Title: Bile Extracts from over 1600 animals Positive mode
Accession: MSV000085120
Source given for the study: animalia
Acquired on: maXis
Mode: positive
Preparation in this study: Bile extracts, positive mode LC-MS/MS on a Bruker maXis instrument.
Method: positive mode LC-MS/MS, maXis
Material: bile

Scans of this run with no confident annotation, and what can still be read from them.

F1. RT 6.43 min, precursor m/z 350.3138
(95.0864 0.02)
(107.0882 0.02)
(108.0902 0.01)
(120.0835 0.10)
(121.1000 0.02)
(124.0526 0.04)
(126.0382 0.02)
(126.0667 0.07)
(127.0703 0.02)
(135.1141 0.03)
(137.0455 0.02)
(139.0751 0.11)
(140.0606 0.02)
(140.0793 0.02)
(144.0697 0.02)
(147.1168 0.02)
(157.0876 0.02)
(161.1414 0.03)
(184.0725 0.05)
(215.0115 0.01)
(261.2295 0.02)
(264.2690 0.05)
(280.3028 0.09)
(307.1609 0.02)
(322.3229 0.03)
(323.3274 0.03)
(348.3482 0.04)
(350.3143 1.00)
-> Low-mass fragments fit 147.1168 C11H15+, 95.0864 C7H11+.

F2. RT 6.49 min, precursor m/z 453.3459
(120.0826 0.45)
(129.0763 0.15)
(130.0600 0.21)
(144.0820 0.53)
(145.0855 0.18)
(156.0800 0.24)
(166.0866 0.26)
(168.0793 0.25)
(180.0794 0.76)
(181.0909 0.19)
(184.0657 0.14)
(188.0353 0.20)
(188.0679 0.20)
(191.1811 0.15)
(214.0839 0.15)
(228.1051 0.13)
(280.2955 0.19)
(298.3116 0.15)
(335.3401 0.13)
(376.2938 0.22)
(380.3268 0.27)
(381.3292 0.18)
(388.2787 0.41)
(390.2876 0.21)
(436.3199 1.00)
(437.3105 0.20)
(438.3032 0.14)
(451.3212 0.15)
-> Precursor loses NH3 to 436.3199. Candidate ion formulas, none certain: C24H45N4O4+ 0.21.

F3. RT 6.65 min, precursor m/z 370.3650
(106.0512 0.11)
(121.0636 0.02)
(121.1003 0.02)
(309.2813 0.04)
(311.2923 1.00) C20H39O2+ (C3H9N lost)
(312.2941 0.20)
(313.3070 0.03)
(324.3634 0.02)
-> [M]+ of C23H48NO2; a weak lead is Choline stearate, CCCCCCCCCCCCCCCCCC(=O)OCC[N+](C)(C)C or something close to it. This scan alone may not settle the call.
Candidates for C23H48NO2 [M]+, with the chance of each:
Choline stearate, CCCCCCCCCCCCCCCCCC(=O)OCC[N+](C)(C)C (51%)
none of these (49%)

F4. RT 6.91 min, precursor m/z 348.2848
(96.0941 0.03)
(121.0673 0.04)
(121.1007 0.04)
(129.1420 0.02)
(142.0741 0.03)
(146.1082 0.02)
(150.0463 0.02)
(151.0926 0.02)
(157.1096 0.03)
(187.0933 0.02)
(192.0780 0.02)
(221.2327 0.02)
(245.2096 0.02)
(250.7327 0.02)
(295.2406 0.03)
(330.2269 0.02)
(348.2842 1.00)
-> Composition C20H39NNaO2+; not identified further. This ion alone may not settle the call.

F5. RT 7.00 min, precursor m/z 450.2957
(103.0552 0.07) C8H7+
(105.0723 0.08)
(117.0685 0.09) C9H9+
(119.0854 0.04) C9H11+
(120.0807 1.00) C8H10N+
(121.0613 0.04)
(121.0863 0.14)
(129.0726 0.04)
(131.0831 0.06)
(133.0990 0.04)
(141.0710 0.03)
(145.1031 0.08)
(159.1158 0.05) C12H15+
(166.0842 0.22)
(167.0920 0.03)
(171.1143 0.04)
(173.1299 0.08)
(183.1169 0.05) C14H15+
(185.1319 0.06) C14H17+
(187.1508 0.03)
(188.0793 0.03)
(197.1286 0.06)
(201.1550 0.05)
(285.2236 0.04)
(317.1768 0.04)
(368.3506 0.11)
(448.2874 0.03)
(448.3672 0.05)
-> A weak lead: FA 20:5 amide of phenylalanine, C29H39NO3, [M+H]+. This scan alone may not settle the call.

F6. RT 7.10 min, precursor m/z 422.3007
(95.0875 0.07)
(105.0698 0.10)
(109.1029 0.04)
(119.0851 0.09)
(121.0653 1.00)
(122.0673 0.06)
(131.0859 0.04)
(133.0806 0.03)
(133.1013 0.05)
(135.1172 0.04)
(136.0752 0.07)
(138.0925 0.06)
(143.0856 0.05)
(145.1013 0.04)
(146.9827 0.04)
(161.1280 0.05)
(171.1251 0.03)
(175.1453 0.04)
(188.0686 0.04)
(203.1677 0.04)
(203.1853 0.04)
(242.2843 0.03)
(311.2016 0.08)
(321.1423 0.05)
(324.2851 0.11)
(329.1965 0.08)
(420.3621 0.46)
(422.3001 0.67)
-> Low-mass fragments fit 143.0856 C11H11+, 138.0925 C8H12NO+, 133.1013 C10H13+, 105.0698 C8H9+.

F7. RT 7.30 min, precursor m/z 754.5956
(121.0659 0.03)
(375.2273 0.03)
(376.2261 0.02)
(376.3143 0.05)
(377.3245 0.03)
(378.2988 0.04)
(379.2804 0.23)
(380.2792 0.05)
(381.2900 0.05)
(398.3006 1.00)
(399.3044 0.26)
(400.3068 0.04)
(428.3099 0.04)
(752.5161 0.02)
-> Candidate ion formulas, none certain: C40H85NO9P+ 0.20; C47H80NO6+ 0.20.

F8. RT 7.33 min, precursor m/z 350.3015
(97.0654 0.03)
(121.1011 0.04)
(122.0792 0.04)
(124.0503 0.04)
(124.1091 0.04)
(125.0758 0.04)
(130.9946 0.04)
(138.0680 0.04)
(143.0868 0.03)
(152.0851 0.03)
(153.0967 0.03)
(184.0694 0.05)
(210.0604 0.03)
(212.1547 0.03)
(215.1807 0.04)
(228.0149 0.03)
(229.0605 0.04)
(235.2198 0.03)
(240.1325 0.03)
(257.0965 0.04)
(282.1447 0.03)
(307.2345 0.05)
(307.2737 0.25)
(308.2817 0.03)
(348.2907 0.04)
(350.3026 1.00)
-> Tentative composition C20H41NNaO2+. This ion alone may not settle the call.

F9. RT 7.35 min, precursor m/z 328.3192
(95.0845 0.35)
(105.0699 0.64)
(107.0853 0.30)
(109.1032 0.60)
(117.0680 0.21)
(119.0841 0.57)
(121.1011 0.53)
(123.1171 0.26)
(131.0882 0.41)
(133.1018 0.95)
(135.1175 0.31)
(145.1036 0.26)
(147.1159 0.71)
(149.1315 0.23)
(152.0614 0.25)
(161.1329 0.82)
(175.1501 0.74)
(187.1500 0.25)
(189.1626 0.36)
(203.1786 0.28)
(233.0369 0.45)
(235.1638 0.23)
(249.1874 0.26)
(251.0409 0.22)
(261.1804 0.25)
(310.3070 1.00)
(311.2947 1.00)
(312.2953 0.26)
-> Tentative composition C20H42NO2+.

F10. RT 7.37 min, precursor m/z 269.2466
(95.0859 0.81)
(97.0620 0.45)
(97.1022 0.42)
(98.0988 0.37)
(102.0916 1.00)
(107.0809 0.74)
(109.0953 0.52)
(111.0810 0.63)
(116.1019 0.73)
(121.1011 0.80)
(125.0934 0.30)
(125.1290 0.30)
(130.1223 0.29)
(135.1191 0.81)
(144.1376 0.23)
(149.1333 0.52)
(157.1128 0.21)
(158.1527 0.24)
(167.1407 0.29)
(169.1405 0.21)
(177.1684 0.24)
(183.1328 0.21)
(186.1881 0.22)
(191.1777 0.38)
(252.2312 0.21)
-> Tentative composition C17H33O2+. Much of the strong signal is not assigned to this ion.

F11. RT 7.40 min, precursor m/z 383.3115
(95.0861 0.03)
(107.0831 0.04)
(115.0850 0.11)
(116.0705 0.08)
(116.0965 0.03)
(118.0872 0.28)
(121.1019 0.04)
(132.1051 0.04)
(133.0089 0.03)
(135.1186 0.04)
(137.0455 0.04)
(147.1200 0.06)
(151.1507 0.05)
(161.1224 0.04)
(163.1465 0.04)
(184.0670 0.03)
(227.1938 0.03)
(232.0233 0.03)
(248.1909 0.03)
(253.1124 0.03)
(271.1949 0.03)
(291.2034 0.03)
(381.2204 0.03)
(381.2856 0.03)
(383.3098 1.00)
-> Low-mass fragments fit 121.1019 C9H13+, 118.0872 C5H12NO2+, 116.0705 C5H10NO2+, 115.0850 C5H11N2O+, 95.0861 C7H11+.

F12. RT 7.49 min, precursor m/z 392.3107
(121.0652 1.00) C8H9O+
(122.0657 0.15)
(126.0036 0.06)
(138.0895 0.06)
(149.0204 0.09)
(152.0676 0.07) C6H11NNaO2+
(154.0534 0.05)
(154.0843 0.11) C6H13NNaO2+
(155.0459 0.06)
(167.0240 0.05)
(189.0020 0.07)
(203.0261 0.06)
(209.0796 0.07)
(327.1631 0.06)
(328.1281 0.04)
(328.1683 0.05)
(329.1737 0.05)
(347.1849 0.05)
(347.3214 0.05)
(365.1723 0.05)
(372.2777 0.06)
(372.3638 0.11)
(373.3149 0.08)
(373.3681 0.05)
(390.2370 0.04)
(390.2929 0.08)
(390.3429 0.05)
(392.3115 0.54) C22H43NNaO3+ (precursor)
-> Tentative composition C22H43NNaO3+. This ion alone may not settle the call.

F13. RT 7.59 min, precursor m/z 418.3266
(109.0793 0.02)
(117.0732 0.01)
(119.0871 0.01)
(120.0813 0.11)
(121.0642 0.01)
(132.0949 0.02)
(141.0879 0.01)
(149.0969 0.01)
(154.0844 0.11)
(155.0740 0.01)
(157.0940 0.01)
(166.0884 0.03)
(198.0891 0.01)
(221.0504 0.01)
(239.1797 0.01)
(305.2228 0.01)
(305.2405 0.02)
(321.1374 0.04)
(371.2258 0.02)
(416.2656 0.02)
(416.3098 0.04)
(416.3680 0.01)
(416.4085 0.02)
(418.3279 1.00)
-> Tentative composition C24H45NNaO3+. This ion alone may not settle the call.

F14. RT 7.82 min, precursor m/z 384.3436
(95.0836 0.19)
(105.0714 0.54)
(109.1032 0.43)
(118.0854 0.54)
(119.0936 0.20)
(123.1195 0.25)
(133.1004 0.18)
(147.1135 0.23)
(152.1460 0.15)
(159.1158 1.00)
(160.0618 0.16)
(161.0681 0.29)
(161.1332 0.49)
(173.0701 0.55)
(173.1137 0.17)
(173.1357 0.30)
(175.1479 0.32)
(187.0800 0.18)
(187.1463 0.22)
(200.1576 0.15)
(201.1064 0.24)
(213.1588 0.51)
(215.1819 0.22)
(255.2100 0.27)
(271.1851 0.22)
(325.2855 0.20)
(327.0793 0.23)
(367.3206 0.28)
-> Low-mass fragments fit 118.0854 C5H12NO2+.

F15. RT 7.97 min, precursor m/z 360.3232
(95.0739 0.04)
(104.9580 0.03)
(105.0708 1.00) C8H9+
(106.0712 0.16)
(122.0965 0.15) C8H12N+
(123.1032 0.05)
(124.9770 0.03)
(133.1016 0.03)
(139.1100 0.03)
(256.2576 0.05)
(342.2794 0.03)
(360.3264 0.22) C24H42NO+ (precursor)
-> Likely C16 0 N-Acyl 2-phenylethylamine, CCCCCCCCCCCCCCCC(=O)NCCc1ccccc1 or a close isomer (C24H41NO, [M+H]+). Class: Fatty Acyls.
Candidates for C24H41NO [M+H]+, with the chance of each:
C16 0 N-Acyl 2-phenylethylamine, CCCCCCCCCCCCCCCC(=O)NCCc1ccccc1 (79%)
none of these (21%)

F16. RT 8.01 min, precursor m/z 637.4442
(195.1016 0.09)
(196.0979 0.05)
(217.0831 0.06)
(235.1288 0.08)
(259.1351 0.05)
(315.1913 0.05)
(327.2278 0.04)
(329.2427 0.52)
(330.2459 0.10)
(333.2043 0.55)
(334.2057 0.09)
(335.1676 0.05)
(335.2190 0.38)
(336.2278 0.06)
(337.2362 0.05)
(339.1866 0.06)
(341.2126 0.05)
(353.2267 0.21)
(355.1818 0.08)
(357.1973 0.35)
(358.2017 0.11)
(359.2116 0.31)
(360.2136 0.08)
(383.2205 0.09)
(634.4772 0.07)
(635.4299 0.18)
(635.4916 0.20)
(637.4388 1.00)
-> Not annotated.

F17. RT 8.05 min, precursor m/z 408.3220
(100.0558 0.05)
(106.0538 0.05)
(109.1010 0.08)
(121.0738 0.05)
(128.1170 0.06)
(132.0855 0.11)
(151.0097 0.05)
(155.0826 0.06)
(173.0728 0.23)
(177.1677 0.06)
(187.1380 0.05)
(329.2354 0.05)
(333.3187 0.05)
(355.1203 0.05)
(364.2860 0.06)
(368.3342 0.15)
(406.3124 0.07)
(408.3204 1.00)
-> Composition C26H43NNaO+; not identified further. This ion alone may not settle the call.

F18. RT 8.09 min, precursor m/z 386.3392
(105.0333 0.04)
(105.0698 1.00) C8H9+
(106.0526 0.02)
(106.0720 0.05)
(109.1006 0.04) C8H13+
(111.0755 0.02)
(111.1181 0.02)
(121.1066 0.02)
(122.0969 0.17) C8H12N+
(148.0777 0.03)
(159.1212 0.03)
(161.0976 0.02)
(191.1881 0.02)
(200.1438 0.02)
(204.1398 0.02)
(213.1734 0.03)
(215.1812 0.04)
(218.1472 0.03)
(232.1631 0.05)
(274.2173 0.03)
(308.2912 0.03)
(327.0685 0.04)
(330.2689 0.02)
(370.3437 0.02)
(384.3227 0.06)
(386.3352 0.19)
-> A weak lead: FA 18:1 amide of phenethylamine, C26H43NO, [M+H]+.

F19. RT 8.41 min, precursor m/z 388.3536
(103.0536 0.04)
(105.0174 0.02)
(105.0706 1.00) C8H9+
(106.0725 0.08)
(122.0974 0.22) C8H12N+
(137.0388 0.02)
(149.0249 0.04)
(177.1619 0.02)
(202.1615 0.02)
(259.2104 0.02)
(284.2692 0.04)
(284.2942 0.03)
(350.0580 0.03)
(368.3307 0.02)
(386.3617 0.02)
(388.3567 0.35) C26H46NO+ (precursor)
-> [M+H]+ of C26H45NO; a weak lead is N-(2-phenylethyl)octadecanamide, CCCCCCCCCCCCCCCCCC(=O)NCCc1ccccc1 or something close to it. This structure is predicted, not taken from a compound database. Class: Fatty Acyls.
Candidates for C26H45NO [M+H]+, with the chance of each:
N-(2-phenylethyl)octadecanamide, CCCCCCCCCCCCCCCCCC(=O)NCCc1ccccc1 (in silico) (62%)
none of these (38%)
